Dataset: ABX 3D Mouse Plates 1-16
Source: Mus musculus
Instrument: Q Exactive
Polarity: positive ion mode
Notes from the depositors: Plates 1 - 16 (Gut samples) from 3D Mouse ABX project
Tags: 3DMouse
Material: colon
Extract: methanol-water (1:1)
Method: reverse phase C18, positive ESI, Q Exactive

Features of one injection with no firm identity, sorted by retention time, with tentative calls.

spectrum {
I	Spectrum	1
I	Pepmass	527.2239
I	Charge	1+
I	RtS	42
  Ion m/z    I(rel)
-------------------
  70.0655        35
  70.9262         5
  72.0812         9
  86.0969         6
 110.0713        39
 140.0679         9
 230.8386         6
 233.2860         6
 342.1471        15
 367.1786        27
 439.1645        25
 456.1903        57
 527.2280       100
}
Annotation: Fragments with one fitting formula: 110.0713 C5H8N3+, 86.0969 C5H12N+, 72.0812 C4H10N+, 70.0655 C4H8N+.

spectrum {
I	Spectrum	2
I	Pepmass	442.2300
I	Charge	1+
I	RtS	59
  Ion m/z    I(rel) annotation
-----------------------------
  60.0448         5 C2H6NO+
  70.0656       100  C4H8N+
  71.0686         5
  72.0812        35 C4H10N+
  74.0603         6 C3H8NO+
  84.0445        11 C4H6NO+
  84.0810        31 C5H10N+
  86.0966        62 C5H12N+
  97.9732         6
 101.0710        25 C4H9N2O+
 102.0553        30 C4H8NO2+
 110.0713        67 C5H8N3+
 116.0709        13 C5H10NO2+
 120.0811        34 C8H10N+
 129.0660        42 C5H9N2O2+
 129.1022        14 C6H13N2O+
 136.0759        31 C8H10NO+
 137.0795         7
 157.1336         9 C8H17N2O+
 166.0867         8 C9H12NO2+
 169.0967         7 C8H13N2O2+
 169.1344         7 C9H17N2O+
 171.1131        13 C8H15N2O2+
 171.1498        14 C9H19N2O+
 197.1881         7
 210.0488         8
 227.1030        14 C10H15N2O4+
 242.1500        10 C11H20N3O3+
}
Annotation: Ion formula probably C19H32N5O7+. Another ion of the same compound would help confirm this.

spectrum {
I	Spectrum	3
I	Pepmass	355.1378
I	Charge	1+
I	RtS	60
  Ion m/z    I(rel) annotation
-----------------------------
  60.0449         2 C2H6NO+
  62.9569         2
  70.0656        19  C4H8N+
  71.8899         2
  72.0813         3 C4H10N+
  74.0603         3 C3H8NO+
  74.8950         2
  84.0447         3 C4H6NO+
  84.0810        26 C5H10N+
  86.0965        19 C5H12N+
  98.0213         3 C2H5NNaO2+
 110.0716        13 C5H8N3+
 116.0706         9 C5H10NO2+
 120.0806        12 C8H10N+
 122.0714        16 C6H8N3+
 128.0319         4 C3H7NNaO3+
 129.1023        10 C6H13N2O+
 130.0500         3 C5H8NO3+
 143.0817         3 C6H11N2O2+
 156.0776         2
 161.0926         4 C6H13N2O3+ loss of C10H7N2NaO
 189.0886         3 C10H14NaO2+ loss of C6H6N4O2
 197.1648         6
 224.1752         3
 237.0638        51 C12H10N2NaO2+ loss of C4H10N2O2
 280.1048         4 C14H15N3NaO2+ loss of C2H5NO2
 326.1057         2
 337.1266         3 C16H18N4NaO3+ loss of H2O
 337.2614         3
 355.1377       100 C16H20N4NaO4+ precursor
}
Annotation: Tentatively CC(N)C(=O)NC(Cc1c[nH]c2ccccc12)C(=O)NCC(=O)O or a related isomer (C16H20N4O4, [M+Na]+). Another ion of the same compound would help confirm this.

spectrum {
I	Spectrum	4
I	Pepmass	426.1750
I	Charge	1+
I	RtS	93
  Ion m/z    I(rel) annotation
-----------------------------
  53.0056         3
  59.0878         3
  70.0654         5  C4H8N+
  72.0811         5 C4H10N+
  84.0444         3 C4H6NO+
  86.0966        15 C5H12N+
  91.9244         4
 116.0132         3
 120.0809         3 C8H10N+
 121.8387         3
 147.1730         3
 183.0734        11
 269.8625         3
 323.1476        21 C16H20N4NaO2+ loss of C3H5NO3
 369.1539        11 C17H22N4NaO4+ loss of C2H3NO
 426.1741       100 C19H25N5NaO5+ precursor
}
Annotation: Likely formula C19H25N5O5 ([M+Na]+, ion C19H25N5NaO5+). A better scan would help confirm this.
Candidates for C19H25N5O5 [M+Na]+, with the chance of each: CC(N)C(=O)NC(C)C(=O)NC(Cc1c[nH]c2ccccc12)C(=O)NCC(=O)O (in silico): 0.17 | something else: 0.83

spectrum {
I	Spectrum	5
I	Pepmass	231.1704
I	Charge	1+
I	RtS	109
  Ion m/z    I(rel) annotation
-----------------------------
  55.0547         3
  66.9976         2
  70.0656         4 C4H8N+ loss of C7H15NO3
  72.0812       100 C4H10N+ loss of C7H13NO3
  74.0602         3
  84.9599        13
  86.0966        31 C5H12N+ loss of C6H11NO3
 120.0811         3
 132.1022         3
 142.1086         2
 174.9003         3
 192.9115        18
 210.9221         5
 231.1712         3 C11H23N2O3+ precursor
}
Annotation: Likely formula C11H22N2O3 ([M+H]+, ion C11H23N2O3+).
Candidates for C11H22N2O3 [M+H]+, with the chance of each: Valylleucine, CC(C)CC(NC(=O)C(N)C(C)C)C(=O)O: 0.18 | ValylIsoleucine, CCC(C)C(NC(=O)C(N)C(C)C)C(=O)O: 0.08 | something else: 0.74

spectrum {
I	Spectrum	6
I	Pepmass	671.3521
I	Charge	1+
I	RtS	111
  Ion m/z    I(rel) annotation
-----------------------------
  70.0656        38  C4H8N+
  83.9234         6
  84.0811         7 C5H10N+
 110.0715        33 C5H8N3+
 127.1021         7
 141.1025         8 C7H13N2O+
 156.0771       100 C6H10N3O2+
 169.0975        41 C8H13N2O2+
 185.8903         6
 194.9163         7
 217.1626         6
 268.1677         8
 343.0816         8
 375.1077         7 C19H19O8+
 423.2339         9
}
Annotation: Likely formula C32H46N8O8 ([M+H]+, ion C32H47N8O8+).
Candidates for C32H46N8O8 [M+H]+, with the chance of each: CC(NC(=O)C1CCCN1C(=O)C(Cc1ccccc1)NC(=O)C(N)C(C)O)C(=O)NC(C(=O)NC(Cc1cnc[nH]1)C(=O)O)C(C)C (in silico): 0.11 | CC(NC(=O)C1CCCN1C(=O)C(NC(=O)C(N)Cc1ccccc1)C(C)O)C(=O)NC(C(=O)NC(Cc1cnc[nH]1)C(=O)O)C(C)C (in silico): 0.04 | something else: 0.85

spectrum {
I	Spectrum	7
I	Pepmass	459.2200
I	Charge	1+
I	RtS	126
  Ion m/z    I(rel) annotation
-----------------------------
  70.0655        47  C4H8N+
  72.0811        50 C4H10N+
  74.0604         9 C3H8NO+
  84.0447        16 C4H6NO+
  84.0810        22 C5H10N+
  86.0966       100 C5H12N+
  87.0556         4
  88.0396         4
  91.9262         4
 102.0554         8 C4H8NO2+
 110.0716        13 C5H8N3+
 120.0809         4 C8H10N+
 129.1025        22 C6H13N2O+
 130.0500         3
 133.0616         3
 142.0631         5 C8H9NNa+
 143.1181         8 C7H15N2O+
 147.0766         8 C5H11N2O3+
 147.1131         4
 148.0610         4
 155.0820         4
 171.1498         8 C9H19N2O+
 173.0923         5 C7H13N2O3+
 173.1288        12 C8H17N2O2+
 185.1656        11 C10H21N2O+
 187.1451         4
 197.1297         4
 201.1230         3
 213.1605        11 C11H21N2O2+
 215.1398         4 C10H19N2O3+
 247.1293         9 C10H19N2O5+
 261.1441         3
 326.1842         9 C17H25N3NaO2+ loss of C4H7NO4
 354.1771         4
 372.1915        17 C20H26N3O4+ loss of CH6NNaO2
 459.2226        35 C21H32N4NaO6+ precursor
}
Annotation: Ion formula probably C21H32N4NaO6+. Another ion of the same compound would help confirm this.

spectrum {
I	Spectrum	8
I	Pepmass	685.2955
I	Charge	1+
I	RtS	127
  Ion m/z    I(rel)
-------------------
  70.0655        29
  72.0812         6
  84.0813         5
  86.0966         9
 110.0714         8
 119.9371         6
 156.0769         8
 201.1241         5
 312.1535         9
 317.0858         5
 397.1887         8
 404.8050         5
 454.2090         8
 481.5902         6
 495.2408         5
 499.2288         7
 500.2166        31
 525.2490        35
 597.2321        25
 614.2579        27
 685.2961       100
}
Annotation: Fragments with one fitting formula: 156.0769 C6H10N3O2+, 110.0714 C5H8N3+, 86.0966 C5H12N+, 84.0813 C5H10N+, 72.0812 C4H10N+, 70.0655 C4H8N+.

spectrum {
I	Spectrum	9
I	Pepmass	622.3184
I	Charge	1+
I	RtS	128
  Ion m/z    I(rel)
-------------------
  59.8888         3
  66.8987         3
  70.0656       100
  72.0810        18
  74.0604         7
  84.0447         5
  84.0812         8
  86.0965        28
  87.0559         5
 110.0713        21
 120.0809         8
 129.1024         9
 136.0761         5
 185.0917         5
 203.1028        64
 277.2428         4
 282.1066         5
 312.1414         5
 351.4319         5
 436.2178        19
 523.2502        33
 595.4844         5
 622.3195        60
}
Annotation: Fragments with one fitting formula: 136.0761 C8H10NO+, 129.1024 C6H13N2O+, 120.0809 C8H10N+, 110.0713 C5H8N3+, 86.0965 C5H12N+, 84.0812 C5H10N+, 84.0447 C4H6NO+, 74.0604 C3H8NO+, 72.0810 C4H10N+, 70.0656 C4H8N+. Candidate ion formulas, none certain: C27H48N3O13+ (score 0.09, explains 91%).

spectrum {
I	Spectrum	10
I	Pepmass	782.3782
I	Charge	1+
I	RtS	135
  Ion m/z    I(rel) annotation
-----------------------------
  70.0655         3
  86.0966        28 C5H12N+
  87.0554         4
 101.0709        11 C4H9N2O+
 102.0551         3
 110.0714       100 C5H8N3+
 136.0759        38 C8H10NO+
 138.0665         4 C6H8N3O+
 143.1177         4
 156.0767         3
 184.0725         3
 190.0615         6 C9H8N3O2+
 191.1188         3
 207.0880         5 C9H11N4O2+
 213.0506        11 C8H9N2O5+
 218.0563         6 C10H8N3O3+
 223.1564         4
 224.1144         4
 228.0616         3
 230.0772        30 C8H12N3O5+
 230.1145        11
 231.0983         3
 235.0827        17 C10H11N4O3+
 242.1517         4
 248.1254         3
 251.1503         4 C12H19N4O2+
 252.1091         6 C10H14N5O3+
 265.1191        10
 269.1608        28
 270.0700         3
 287.0991        13
 293.1138        19
 383.2076         4
 422.1541         5
 589.5569         3
 647.6521         3
}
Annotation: Likely formula C32H51N11O12 ([M+H]+, ion C32H52N11O12+). A better scan would help confirm this.

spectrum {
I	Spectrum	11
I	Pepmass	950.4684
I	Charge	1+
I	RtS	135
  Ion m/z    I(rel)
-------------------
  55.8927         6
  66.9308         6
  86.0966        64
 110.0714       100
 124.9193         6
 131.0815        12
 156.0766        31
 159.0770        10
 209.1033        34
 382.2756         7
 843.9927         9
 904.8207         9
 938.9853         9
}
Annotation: Fragments with one fitting formula: 159.0770 C6H11N2O3+, 156.0766 C6H10N3O2+, 131.0815 C5H11N2O2+, 110.0714 C5H8N3+, 86.0966 C5H12N+.

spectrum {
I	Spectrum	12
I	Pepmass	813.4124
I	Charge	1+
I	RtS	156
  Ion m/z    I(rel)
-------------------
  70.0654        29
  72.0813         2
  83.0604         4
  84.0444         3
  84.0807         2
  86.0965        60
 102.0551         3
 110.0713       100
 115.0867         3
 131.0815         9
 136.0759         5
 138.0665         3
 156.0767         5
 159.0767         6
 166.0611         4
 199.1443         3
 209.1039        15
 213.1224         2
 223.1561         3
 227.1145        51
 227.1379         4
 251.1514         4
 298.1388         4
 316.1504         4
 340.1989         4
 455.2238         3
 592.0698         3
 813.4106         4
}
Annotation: Fragments with one fitting formula: 159.0767 C6H11N2O3+, 136.0759 C8H10NO+, 131.0815 C5H11N2O2+, 110.0713 C5H8N3+, 86.0965 C5H12N+, 70.0654 C4H8N+.

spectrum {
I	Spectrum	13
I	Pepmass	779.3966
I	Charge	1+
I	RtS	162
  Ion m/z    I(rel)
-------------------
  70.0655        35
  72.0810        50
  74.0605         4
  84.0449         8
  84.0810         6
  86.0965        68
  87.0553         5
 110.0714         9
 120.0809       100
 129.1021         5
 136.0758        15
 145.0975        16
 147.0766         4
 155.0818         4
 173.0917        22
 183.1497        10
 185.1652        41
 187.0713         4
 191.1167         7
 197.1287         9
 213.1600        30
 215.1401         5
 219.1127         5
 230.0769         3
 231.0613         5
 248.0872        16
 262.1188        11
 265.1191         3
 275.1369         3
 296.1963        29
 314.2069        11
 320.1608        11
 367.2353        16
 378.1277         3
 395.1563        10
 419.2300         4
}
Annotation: Fragments with one fitting formula: 173.0917 C7H13N2O3+, 145.0975 C6H13N2O2+, 136.0758 C8H10NO+, 120.0809 C8H10N+, 110.0714 C5H8N3+, 86.0965 C5H12N+, 84.0810 C5H10N+, 84.0449 C4H6NO+, 72.0810 C4H10N+, 70.0655 C4H8N+.

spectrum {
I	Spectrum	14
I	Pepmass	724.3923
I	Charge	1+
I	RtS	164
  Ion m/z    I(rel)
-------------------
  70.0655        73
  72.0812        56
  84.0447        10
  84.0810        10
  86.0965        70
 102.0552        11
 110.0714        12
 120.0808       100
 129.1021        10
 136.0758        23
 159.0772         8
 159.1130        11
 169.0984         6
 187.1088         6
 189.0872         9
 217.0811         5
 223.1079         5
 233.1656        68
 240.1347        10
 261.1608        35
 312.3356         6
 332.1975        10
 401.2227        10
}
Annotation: Fragments with one fitting formula: 159.1130 C7H15N2O2+, 136.0758 C8H10NO+, 129.1021 C6H13N2O+, 120.0808 C8H10N+, 110.0714 C5H8N3+, 102.0552 C4H8NO2+, 86.0965 C5H12N+, 84.0810 C5H10N+, 84.0447 C4H6NO+, 72.0812 C4H10N+, 70.0655 C4H8N+.

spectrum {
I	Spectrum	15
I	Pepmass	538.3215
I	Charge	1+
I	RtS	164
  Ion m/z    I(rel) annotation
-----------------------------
  60.0448         5 C2H6NO+
  70.0655        69  C4H8N+
  72.0812        36 C4H10N+
  74.0604         8 C3H8NO+
  84.0445        15 C4H6NO+
  84.0810        28 C5H10N+
  86.0965       100 C5H12N+
  87.0555         4
 101.0710         4 C4H9N2O+
 102.0549        10 C4H8NO2+
 104.0528         9
 110.0714        45 C5H8N3+
 116.0703         4 C5H10NO2+
 120.0807        38 C8H10N+
 129.1021        20 C6H13N2O+
 132.1016         4
 136.0757        12 C8H10NO+
 142.0478         9 C4H9NNaO3+
 143.1178         5 C7H15N2O+
 156.0770         9 C6H10N3O2+
 159.0920         4
 173.0923        13 C7H13N2O3+
 173.1291        11 C8H17N2O2+
 185.1650         5 C10H21N2O+
 187.1079         8 C8H15N2O3+
 201.1233         5 C9H17N2O3+
 209.1401        13 C10H17N4O+
 215.1382         4
 237.1352         4
 253.1520         4
 310.1735        14
 354.2003        28 C15H29N3NaO5+ loss of C9H16N2O2
 421.2798         5
 425.1996         5 C17H30N4NaO7+ loss of C7H15N
 467.2843        19 C21H40N4NaO6+ loss of C3H5NO
 538.3241        92 C24H45N5NaO7+ precursor
}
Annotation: Likely formula C24H45N5O7 ([M+Na]+, ion C24H45N5NaO7+). Another ion of the same compound would help confirm this.

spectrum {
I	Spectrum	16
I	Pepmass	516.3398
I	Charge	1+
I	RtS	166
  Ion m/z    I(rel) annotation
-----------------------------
  70.0655        29  C4H8N+
  72.0811        42 C4H10N+
  74.0602         6 C3H8NO+
  84.0446         9 C4H6NO+
  84.0809         7 C5H10N+
  86.0966       100 C5H12N+
  87.1001         4
 101.0709         5 C4H9N2O+
 102.0551         9 C4H8NO2+
 110.0714        16 C5H8N3+
 115.0868         4 C5H11N2O+
 116.0710         7 C5H10NO2+
 120.0810        10 C8H10N+
 129.1022        10 C6H13N2O+
 132.1020         4 C6H14NO2+
 143.0818         5 C6H11N2O2+
 143.1179         8 C7H15N2O+
 157.1340         9 C8H17N2O+
 171.1133         5 C8H15N2O2+
 173.0921         5 C7H13N2O3+
 173.1288         9 C8H17N2O2+
 183.1133         4 C9H15N2O2+
 185.1287        11 C9H17N2O2+
 185.1649        20 C10H21N2O+
 187.1441        27 C9H19N2O2+
 197.1280         8 C10H17N2O2+
 201.0870         8 C8H13N2O4+
 201.1232        11 C9H17N2O3+
 213.1602        14 C11H21N2O2+
 215.1392        19 C10H19N2O3+
 229.1189         4 C10H17N2O4+
 235.1191         8 C11H15N4O2+
 243.1330         6
 286.1392         4 C12H20N3O5+
 296.1957         9
 314.2063         9
}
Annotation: Likely formula C24H45N5O7 ([M+H]+, ion C24H46N5O7+).
